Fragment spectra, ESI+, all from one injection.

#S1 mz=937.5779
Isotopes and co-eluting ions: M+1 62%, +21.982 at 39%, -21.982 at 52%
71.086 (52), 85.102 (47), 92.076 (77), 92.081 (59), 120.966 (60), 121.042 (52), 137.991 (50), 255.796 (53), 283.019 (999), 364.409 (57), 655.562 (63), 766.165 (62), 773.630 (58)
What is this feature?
Ion formula probably C49H87NaO13P+. RT = 9.3 min Collision energy 30.

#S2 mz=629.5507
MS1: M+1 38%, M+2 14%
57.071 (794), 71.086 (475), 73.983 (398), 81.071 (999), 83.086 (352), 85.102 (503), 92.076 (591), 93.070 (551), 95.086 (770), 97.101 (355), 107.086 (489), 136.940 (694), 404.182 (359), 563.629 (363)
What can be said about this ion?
Ion formula probably C41H73O4+. RT = 9.3 min Collision energy 30.
Assigned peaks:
57.071: C4H9+
71.086: C5H11+
81.071: C6H9+
83.086: C6H11+
85.102: C6H13+
93.070: C7H9+
95.086: C7H11+
97.101: C7H13+
107.086: C8H11+

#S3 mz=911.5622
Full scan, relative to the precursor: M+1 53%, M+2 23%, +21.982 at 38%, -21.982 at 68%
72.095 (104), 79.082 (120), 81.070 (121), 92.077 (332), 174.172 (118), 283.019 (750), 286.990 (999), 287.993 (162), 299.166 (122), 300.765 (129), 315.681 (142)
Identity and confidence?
Ion formula probably C47H85NaO13P+. RT = 9.3 min Collision energy 30.
Assigned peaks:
81.070: C6H9+
283.019: C6H13NaO9P+
299.166: C19H23O3+

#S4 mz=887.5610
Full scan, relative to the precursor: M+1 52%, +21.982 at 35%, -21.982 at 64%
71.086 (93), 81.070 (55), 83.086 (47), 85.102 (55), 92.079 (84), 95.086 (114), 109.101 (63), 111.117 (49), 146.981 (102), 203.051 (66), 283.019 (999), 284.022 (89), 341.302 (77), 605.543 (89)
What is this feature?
Ion formula probably C45H85NaO13P+. RT = 9.3 min Collision energy 30.

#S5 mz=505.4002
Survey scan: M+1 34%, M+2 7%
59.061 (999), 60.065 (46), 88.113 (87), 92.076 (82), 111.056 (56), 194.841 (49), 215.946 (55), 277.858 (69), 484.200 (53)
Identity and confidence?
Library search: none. Tentative formulas, best first: C30H53N2O4+ 0.57. The first would be C30H52N2O4 as [M+H]+. Assuming C30H53N2O4+: main product ions: 111.056 C5H7N2O+, 88.113 C5H14N+, 59.061 C2H7N2+. RT = 9.3 min Collision energy 30.

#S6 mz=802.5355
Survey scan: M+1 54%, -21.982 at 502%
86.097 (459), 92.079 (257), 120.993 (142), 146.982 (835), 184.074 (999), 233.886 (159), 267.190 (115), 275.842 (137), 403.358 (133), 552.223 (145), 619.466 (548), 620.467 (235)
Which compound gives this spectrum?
Ion formula probably C44H78NNaO8P+. RT = 9.3 min Collision energy 30.
Assigned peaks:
86.097: C5H12N+
146.982: C2H5NaO4P+

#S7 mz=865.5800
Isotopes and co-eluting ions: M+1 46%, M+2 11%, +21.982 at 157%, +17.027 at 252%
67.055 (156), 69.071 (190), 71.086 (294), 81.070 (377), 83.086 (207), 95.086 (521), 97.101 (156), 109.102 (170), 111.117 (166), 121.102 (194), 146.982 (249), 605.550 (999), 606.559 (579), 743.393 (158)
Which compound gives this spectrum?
Ion formula C45H86O13P+; adduct and structure open. RT = 9.3 min Collision energy 30.
Assigned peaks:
67.055: C5H7+
69.071: C5H9+
71.086: C5H11+
81.070: C6H9+
83.086: C6H11+
95.086: C7H11+
97.101: C7H13+
109.102: C8H13+
111.117: C8H15+
121.102: C9H13+

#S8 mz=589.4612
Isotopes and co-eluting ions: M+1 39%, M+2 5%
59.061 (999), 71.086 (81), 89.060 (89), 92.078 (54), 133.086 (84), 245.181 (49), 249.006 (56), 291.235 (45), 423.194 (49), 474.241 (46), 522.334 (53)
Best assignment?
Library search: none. No formula scored well. By mass alone: 89.060 C4H9O2+, 71.086 C5H11+. RT = 9.3 min Collision energy 30.

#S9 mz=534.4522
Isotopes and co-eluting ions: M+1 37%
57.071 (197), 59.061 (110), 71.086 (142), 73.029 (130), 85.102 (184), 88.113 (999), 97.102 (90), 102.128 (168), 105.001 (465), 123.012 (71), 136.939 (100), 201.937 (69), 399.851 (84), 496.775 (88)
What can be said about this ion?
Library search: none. No formula scored well. By mass alone: 102.128 C6H16N+, 97.102 C7H13+, 88.113 C5H14N+, 85.102 C6H13+, 73.029 C3H5O2+, 71.086 C5H11+. RT = 9.3 min Collision energy 30.

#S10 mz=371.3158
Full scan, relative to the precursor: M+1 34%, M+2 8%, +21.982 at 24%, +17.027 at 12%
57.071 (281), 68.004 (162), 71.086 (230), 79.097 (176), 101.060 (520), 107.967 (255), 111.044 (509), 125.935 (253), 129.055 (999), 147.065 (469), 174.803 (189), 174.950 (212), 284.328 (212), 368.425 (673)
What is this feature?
[M+H]+ of C22H42O4; probably Di(2-ethylhexyl) adipate, CCCCC(CC)COC(=O)CCCCC(=O)OCC(CC)CCCC or a near isomer. Class: Fatty Acyls. RT = 9.4 min Collision energy 30.
Assigned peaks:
57.071: C4H9+
71.086: C5H11+
101.060: C5H9O2+
111.044: C6H7O2+
129.055: C6H9O3+
147.065: C6H11O4+
Chance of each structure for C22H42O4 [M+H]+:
0.42 Di(2-ethylhexyl) adipate, CCCCC(CC)COC(=O)CCCCC(=O)OCC(CC)CCCC
0.58 not listed

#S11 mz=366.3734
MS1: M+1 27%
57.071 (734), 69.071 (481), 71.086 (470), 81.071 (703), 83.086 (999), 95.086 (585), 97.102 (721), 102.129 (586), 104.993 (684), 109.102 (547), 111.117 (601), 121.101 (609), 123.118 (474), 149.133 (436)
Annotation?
Ion formula probably C24H48NO+. RT = 9.4 min Collision energy 30.
Assigned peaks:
57.071: C4H9+
69.071: C5H9+
71.086: C5H11+
81.071: C6H9+
83.086: C6H11+
95.086: C7H11+
97.102: C7H13+
102.129: C6H16N+
109.102: C8H13+
111.117: C8H15+
121.101: C9H13+
123.118: C9H15+
149.133: C11H17+

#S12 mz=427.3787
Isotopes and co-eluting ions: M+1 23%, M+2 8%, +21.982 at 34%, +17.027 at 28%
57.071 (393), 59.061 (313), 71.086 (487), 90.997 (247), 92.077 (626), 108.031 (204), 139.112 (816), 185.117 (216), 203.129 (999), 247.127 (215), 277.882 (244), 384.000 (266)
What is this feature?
Likely formula C26H50O4 ([M+H]+, ion C26H51O4+). RT = 9.4 min Collision energy 30.
Assigned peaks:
57.071: C4H9+
71.086: C5H11+
139.112: C9H15O+
185.117: C10H17O3+
203.129: C10H19O4+
Chance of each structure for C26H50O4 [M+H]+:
0.30 Dioctyl sebacate, CCCCCCCCOC(=O)CCCCCCCCC(=O)OCCCCCCCC
0.04 bis (2ethylhexyl) sebacate, CCCCC(CC)COC(=O)CCCCCCCCC(=O)OCC(CC)CCCC
0.66 not listed

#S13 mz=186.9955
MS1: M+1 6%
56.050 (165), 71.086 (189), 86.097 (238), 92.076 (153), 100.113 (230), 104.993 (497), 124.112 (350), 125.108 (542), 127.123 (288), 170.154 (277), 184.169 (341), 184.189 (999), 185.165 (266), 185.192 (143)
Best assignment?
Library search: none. No formula scored well. RT = 9.4 min Collision energy 30.

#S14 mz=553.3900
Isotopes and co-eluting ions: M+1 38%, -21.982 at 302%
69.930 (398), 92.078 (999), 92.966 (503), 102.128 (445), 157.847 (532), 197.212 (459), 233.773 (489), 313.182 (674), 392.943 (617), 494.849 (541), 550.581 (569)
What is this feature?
Ion formula C30H58NaO5S+; adduct and structure open. Another ion of the same compound would help confirm this. Much of the strong signal is not assigned to this ion. RT = 9.4 min Collision energy 30.

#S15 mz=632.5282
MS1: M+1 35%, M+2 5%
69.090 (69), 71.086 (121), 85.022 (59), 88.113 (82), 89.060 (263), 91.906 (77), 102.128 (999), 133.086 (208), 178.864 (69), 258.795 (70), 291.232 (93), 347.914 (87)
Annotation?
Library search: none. No formula scored well. By mass alone: 102.128 C6H16N+, 89.060 C4H9O2+, 88.113 C5H14N+, 71.086 C5H11+. RT = 9.4 min Collision energy 30.

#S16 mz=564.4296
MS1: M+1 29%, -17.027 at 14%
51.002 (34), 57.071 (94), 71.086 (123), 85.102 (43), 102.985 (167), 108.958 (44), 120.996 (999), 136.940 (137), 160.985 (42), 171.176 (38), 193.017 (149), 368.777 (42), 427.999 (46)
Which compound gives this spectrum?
Likely formula C30H58O6S ([M+NH4]+, ion C30H62NO6S+). RT = 9.4 min Collision energy 30.
Assigned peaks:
57.071: C4H9+
71.086: C5H11+
85.102: C6H13+
102.985: C3H3O2S+
120.996: C3H5O3S+
193.017: C6H9O5S+
Chance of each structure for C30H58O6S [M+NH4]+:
0.11 Propanoic acid, 3,3'-sulfonylbis-, didodecyl ester, CCCCCCCCCCCCOC(=O)CCS(=O)(=O)CCC(=O)OCCCCCCCCCCCC
0.09 CCCCCCCCCCC(C)OC(=O)CCS(=O)(=O)CCC(=O)OC(C)CCCCCCCCCC (in silico)
0.80 not listed

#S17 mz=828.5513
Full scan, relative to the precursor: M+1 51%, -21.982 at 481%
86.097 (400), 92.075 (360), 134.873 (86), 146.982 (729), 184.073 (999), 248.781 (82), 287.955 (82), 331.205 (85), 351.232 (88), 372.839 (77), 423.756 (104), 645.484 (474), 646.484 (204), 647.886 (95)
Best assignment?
Ion formula probably C46H80NNaO8P+. Class: Glycerophospholipids. RT = 9.4 min Collision energy 30.
Assigned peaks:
86.097: C5H12N+
146.982: C2H5NaO4P+

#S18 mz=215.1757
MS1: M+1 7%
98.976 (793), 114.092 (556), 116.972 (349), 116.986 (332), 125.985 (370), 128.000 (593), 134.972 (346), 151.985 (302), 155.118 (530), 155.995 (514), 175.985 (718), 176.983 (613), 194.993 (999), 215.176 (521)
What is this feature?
Ion formula probably C11H23N2O2+. This spectrum alone may not be enough to confirm it. Much of the strong signal is not assigned to this ion. RT = 9.4 min Collision energy 30.

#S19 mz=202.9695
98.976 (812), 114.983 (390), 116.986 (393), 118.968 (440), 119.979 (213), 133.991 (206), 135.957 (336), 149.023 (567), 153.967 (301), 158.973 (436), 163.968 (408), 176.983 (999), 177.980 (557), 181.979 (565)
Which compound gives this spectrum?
Likely inorganic or metal-containing ion. The spectrum may be mixed. RT = 9.4 min Collision energy 30.

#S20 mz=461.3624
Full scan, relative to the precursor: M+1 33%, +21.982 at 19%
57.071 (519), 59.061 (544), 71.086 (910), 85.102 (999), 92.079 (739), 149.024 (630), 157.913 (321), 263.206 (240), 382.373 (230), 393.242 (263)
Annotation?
Ion formula probably C29H49O4+. This scan alone may not settle the call. RT = 9.5 min Collision energy 30.
Assigned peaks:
57.071: C4H9+
71.086: C5H11+
85.102: C6H13+
149.024: C8H5O3+
Chance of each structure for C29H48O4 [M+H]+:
0.09 CC(C)CCCCCCCCCCOC(=O)c1ccccc1C(=O)OCCCCCC(C)C
0.03 1-O-decyl 2-O-undecyl benzene-1,2-dicarboxylate, CCCCCCCCCCCOC(=O)c1ccccc1C(=O)OCCCCCCCCCC
0.88 not listed

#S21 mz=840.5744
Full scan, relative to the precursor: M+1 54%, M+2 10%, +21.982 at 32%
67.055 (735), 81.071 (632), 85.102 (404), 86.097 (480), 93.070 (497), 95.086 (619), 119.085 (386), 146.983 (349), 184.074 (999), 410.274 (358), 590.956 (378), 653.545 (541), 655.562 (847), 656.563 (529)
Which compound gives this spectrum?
Likely formula C46H82NO10P ([M+H]+, ion C46H83NO10P+). RT = 9.5 min Collision energy 30.
Assigned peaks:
67.055: C5H7+
81.071: C6H9+
85.102: C6H13+
86.097: C5H12N+
93.070: C7H9+
95.086: C7H11+
119.085: C9H11+
184.074: C5H15NO4P+
656.563: C42H74NO4+

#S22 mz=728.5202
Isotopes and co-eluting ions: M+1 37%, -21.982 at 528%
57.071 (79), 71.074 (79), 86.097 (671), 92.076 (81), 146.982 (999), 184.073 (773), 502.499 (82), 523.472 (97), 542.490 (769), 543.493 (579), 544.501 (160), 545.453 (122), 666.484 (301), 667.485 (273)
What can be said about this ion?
Likely formula C38H76NO8P ([M+Na]+, ion C38H76NNaO8P+). RT = 9.5 min Collision energy 30.
Assigned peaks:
57.071: C4H9+
86.097: C5H12N+
146.982: C2H5NaO4P+
523.472: C31H64NaO4+
543.493: C33H68O3P+
666.484: C36H70NNaO6P+ (loss of C2H6O2)

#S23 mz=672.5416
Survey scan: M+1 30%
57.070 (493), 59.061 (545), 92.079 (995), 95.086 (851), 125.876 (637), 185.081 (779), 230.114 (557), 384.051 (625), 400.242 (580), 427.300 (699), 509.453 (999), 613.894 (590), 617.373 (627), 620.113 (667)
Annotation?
Ion formula probably C38H74NO8+. This scan alone may not settle the call. Much of the strong signal is not assigned to this ion. RT = 9.5 min Collision energy 30.

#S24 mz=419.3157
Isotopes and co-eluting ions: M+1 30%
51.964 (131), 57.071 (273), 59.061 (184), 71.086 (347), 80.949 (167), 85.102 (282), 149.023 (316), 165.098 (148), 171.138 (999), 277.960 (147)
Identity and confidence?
Ion formula C26H43O4+; adduct and structure open. This scan alone may not settle the call. RT = 9.5 min Collision energy 30.

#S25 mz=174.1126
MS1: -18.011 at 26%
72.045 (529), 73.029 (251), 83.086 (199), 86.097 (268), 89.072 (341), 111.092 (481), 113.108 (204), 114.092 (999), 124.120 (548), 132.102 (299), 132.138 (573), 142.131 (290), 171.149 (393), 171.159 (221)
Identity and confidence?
Likely formula C8H15NO3 ([M+H]+, ion C8H16NO3+). Much of the strong signal is not assigned to this ion. RT = 9.5 min Collision energy 30.

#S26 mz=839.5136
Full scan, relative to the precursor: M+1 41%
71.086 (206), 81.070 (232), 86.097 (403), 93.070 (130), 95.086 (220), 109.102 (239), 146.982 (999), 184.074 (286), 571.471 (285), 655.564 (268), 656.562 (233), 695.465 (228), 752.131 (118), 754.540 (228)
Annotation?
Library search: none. No formula scored well. By mass alone: 109.102 C8H13+, 95.086 C7H11+, 93.070 C7H9+, 86.097 C5H12N+, 81.070 C6H9+, 71.086 C5H11+. RT = 9.6 min Collision energy 30.

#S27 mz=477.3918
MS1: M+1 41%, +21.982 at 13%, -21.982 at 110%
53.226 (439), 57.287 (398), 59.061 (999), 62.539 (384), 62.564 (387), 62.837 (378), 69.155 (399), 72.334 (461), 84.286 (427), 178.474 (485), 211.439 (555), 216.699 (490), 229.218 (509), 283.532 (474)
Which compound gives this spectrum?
Ion formula C28H54NaO4+; adduct and structure open. Another ion of the same compound would help confirm this. Much of the strong signal is not assigned to this ion. RT = 9.6 min Collision energy 30.

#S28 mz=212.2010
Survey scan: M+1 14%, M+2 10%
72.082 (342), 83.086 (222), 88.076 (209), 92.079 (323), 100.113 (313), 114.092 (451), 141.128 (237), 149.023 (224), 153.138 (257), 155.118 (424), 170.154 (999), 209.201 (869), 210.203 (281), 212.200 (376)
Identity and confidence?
Likely formula C13H25NO ([M+H]+, ion C13H26NO+). Much of the strong signal is not assigned to this ion. RT = 9.6 min Collision energy 30.

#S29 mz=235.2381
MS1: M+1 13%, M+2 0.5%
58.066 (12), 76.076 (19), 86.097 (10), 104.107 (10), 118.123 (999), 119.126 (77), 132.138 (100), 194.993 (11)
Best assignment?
Ion formula probably C12H31N2O2+. This spectrum alone may not be enough to confirm it. RT = 9.6 min Collision energy 30.
Assigned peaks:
118.123: C6H16NO+
132.138: C7H18NO+

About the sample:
Species: Homo sapiens
MS platform: Thermo Q Exactive Orbitrap
Strain: mobilized peripheral blood CD34+ cells
Material: cultured cells
Run details: chromatography: Reversed phase; ACQUITY UPLC HSS T3 (150 x 2.1mm,1.8um); group: mPB-CD34+
Dataset: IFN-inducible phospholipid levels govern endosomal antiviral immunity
